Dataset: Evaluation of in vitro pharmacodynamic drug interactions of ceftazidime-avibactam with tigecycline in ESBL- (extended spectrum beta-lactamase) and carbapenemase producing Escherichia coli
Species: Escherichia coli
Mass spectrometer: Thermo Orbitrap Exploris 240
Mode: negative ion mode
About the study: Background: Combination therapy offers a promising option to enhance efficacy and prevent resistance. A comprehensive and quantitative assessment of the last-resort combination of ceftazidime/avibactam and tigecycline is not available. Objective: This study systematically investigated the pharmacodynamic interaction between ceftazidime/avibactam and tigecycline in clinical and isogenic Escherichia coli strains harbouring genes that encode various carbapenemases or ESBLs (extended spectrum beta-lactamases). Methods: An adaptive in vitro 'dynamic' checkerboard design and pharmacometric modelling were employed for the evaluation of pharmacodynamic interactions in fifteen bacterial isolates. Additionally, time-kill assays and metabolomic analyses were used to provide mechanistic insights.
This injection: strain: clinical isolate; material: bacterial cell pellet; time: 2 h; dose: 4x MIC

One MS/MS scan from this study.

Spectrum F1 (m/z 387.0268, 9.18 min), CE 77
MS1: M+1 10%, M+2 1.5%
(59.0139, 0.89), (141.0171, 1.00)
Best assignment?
Likely salt cluster ion: C10H15O10Na4-. Confidence 0.86.
